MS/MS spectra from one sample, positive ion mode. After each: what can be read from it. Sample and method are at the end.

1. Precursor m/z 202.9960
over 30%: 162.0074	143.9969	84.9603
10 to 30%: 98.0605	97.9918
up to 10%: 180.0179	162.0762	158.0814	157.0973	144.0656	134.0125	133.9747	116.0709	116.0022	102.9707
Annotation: Unknown. tR 219 s.

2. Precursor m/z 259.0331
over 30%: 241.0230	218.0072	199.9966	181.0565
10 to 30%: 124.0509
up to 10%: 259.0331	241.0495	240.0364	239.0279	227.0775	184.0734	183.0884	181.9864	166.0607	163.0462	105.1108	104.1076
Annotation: Mass differences fit H2O to 241.0230. Ranked ion formulas (unconfirmed): C13H8FN2OS+ (score 0.59, explains 52%). The first would be C13H7FN2OS as [M+H]+. If C13H8FN2OS+: main product ions: 241.0230 C13H6FN2S+, 239.0279 C13H7N2OS+, 218.0072 C11H5FNOS+. tR 220 s.

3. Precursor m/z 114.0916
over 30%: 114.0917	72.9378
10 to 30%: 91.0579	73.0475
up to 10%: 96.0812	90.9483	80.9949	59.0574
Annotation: Ion formula C6H12NO+; adduct and structure open. This scan alone may not settle the call. tR 220 s.

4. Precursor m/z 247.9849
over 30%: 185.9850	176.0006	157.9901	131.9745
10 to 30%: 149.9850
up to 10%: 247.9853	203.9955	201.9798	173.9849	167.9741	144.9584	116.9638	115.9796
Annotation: Reads as iron adduct ion (FeC6H10NO6+). tR 221 s.

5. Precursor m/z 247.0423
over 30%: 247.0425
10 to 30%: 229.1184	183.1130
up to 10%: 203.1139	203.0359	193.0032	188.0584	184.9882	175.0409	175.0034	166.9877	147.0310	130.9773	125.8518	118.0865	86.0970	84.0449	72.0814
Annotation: Small ions: 84.0449 C4H6NO+. Commonly read as 84.0449 (glutamate or glutamine fragment), though other structures fit. tR 221 s.

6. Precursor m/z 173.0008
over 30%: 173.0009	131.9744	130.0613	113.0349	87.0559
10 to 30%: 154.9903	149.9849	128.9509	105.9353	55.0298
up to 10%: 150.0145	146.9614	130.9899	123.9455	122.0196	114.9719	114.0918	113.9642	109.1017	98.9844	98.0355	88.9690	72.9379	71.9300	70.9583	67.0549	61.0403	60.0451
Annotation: Reads as iron adduct ion (FeC4H9N2O2+). tR 222 s.

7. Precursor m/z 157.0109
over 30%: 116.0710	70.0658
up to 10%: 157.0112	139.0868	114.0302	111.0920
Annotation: Unknown. tR 222 s.

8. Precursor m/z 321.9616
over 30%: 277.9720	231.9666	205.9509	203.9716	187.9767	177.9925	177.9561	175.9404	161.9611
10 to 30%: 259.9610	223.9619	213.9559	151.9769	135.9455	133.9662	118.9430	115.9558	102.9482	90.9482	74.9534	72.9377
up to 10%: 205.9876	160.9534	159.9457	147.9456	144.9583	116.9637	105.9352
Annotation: Likely inorganic or metal-containing ion. tR 222 s.

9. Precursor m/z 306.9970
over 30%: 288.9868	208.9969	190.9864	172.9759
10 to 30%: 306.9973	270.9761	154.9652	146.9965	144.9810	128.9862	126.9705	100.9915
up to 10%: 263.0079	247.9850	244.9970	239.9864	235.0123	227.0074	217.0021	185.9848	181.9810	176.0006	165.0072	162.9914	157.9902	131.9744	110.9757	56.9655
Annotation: Reads as calcium adduct ion (CaC8H11O10+). tR 223 s.

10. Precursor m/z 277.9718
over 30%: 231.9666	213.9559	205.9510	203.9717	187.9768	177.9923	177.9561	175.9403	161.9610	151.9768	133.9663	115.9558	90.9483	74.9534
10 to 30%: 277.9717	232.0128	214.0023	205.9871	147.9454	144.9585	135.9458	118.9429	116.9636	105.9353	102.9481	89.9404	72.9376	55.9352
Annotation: Likely inorganic or metal-containing ion. tR 223 s.

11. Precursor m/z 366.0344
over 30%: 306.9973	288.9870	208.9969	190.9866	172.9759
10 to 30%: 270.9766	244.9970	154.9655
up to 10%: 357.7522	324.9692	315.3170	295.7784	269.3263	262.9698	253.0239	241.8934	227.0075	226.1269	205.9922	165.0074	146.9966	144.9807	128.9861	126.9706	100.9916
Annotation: Likely inorganic or metal-containing ion. tR 223 s.

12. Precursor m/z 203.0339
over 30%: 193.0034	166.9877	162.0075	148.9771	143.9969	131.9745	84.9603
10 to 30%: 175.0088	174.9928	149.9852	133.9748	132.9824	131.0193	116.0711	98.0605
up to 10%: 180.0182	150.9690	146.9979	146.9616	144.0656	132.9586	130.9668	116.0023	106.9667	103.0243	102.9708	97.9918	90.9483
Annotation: Reads as calcium adduct ion (CaC6H10N3ONa+). tR 223 s.

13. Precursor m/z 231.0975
over 30%: 231.0977 [precursor]	196.0606 [C9H10NO4+ (H2O + NH3 lost)]	171.0765 [C7H11N2O3+ (C2H4O2 lost)]	116.0709 [C5H10NO2+]
10 to 30%: 213.0871 [C9H13N2O4+ (H2O lost)]	173.1003	88.0399 [C3H6NO2+]	70.0658 [C4H8N+]
up to 10%: 214.0710 [C9H12NO5+ (NH3 lost)]	195.0764 [C9H11N2O3+ (2 H2O lost)]	185.0924	172.0968 [C8H14NO3+ (CHNO2 lost)]	168.0655	155.0898	131.0898	130.0862 [C6H12NO2+]	127.0949	126.0916 [C7H12NO+]	125.0711	85.0847	84.0814 [C5H10N+]	60.0451
Annotation: [M+H]+ of C9H14N2O5; a weak lead is Aspartyl-proline, NC(CC(=O)O)C(=O)N1CCCC1C(=O)O or something close to it. Class: Carboxylic acids and derivatives. tR 224 s.
Structure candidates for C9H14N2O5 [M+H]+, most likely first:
  58% Aspartyl-proline, NC(CC(=O)O)C(=O)N1CCCC1C(=O)O
  42% not listed

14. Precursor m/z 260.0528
over 30%: 173.0211 [C3H10O6P+ (C3H5NO2 lost)]	106.0504 [C3H8NO3+]	98.9847 [H4O4P+]	88.0399 [C3H6NO2+]
10 to 30%: 147.0765
up to 10%: 260.0536 [precursor]	242.0420 [C6H13NO7P+ (H2O lost)]	208.9969	190.9859	181.9815	155.0106 [C3H8O5P+]	130.0500 [C5H8NO3+]	86.0970 [C5H12N+]	75.0449	70.0294 [C3H4NO+]	60.0451 [C2H6NO+]
Annotation: [M+H]+ of C6H14NO8P; best candidate, uncertain: glycero-3-phosphoserine, NC(COP(=O)(O)OCC(O)CO)C(=O)O. Class: Glycerophospholipids. tR 224 s.
Structure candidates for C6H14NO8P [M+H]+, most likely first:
  65% glycero-3-phosphoserine, NC(COP(=O)(O)OCC(O)CO)C(=O)O
  5% NC(COP(=O)(O)OC(CO)CO)C(=O)O
  30% not listed

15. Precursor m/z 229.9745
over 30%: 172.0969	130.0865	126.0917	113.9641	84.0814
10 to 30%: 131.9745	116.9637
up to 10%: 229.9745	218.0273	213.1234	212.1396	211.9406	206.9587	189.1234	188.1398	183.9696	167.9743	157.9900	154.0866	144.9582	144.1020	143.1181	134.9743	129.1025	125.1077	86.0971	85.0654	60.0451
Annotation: Reads as iron adduct ion (FeC6H8NO5+). tR 225 s.

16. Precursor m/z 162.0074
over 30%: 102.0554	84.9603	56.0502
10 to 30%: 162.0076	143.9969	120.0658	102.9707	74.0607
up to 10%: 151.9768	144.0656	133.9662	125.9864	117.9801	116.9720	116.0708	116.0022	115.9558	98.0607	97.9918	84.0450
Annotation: Reads as calcium adduct ion (CaC3H8NO4+). tR 226 s.

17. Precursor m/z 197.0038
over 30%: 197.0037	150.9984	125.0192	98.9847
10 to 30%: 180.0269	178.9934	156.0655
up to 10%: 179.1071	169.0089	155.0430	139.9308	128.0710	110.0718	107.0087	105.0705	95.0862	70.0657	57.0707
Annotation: Mass differences fit H2O to 178.9934, CH2O2 to 150.9984. Ranked ion formulas (unconfirmed): C5H10O4PS+ (score 0.09, explains 58%). tR 226 s.

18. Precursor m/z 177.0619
over 30%: 128.9511	61.0404
10 to 30%: 149.0027	146.9614	135.9455	134.0562 [C3H8N3O3+ (HNCO lost)]	117.0298 [C3H5N2O3+ (CH4N2O lost)]	74.0243 [C2H4NO2+]
up to 10%: 158.9868	158.9617	153.9560	149.0234	135.9701	125.9613	123.0234	117.9349	114.9718	107.9509	88.9689	55.9350
Annotation: [M+H]+ of C4H8N4O4; best candidate, uncertain: Allantoic acid, NC(=O)NC(NC(N)=O)C(=O)O. tR 226 s.
Structure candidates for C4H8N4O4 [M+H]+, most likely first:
  56% Allantoic acid, NC(=O)NC(NC(N)=O)C(=O)O
  44% not listed

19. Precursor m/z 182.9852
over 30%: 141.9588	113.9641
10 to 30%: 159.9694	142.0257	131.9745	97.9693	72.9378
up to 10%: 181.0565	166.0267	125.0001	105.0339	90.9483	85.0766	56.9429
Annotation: Likely inorganic or metal-containing ion. tR 227 s.

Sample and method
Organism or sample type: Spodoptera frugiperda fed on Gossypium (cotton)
Instrument: Q Exactive
Preparation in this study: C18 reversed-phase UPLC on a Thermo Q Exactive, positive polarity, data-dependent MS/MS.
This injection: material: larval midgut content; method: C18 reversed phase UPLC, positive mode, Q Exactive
Title: Massive Cotton pos gutcontent faeces
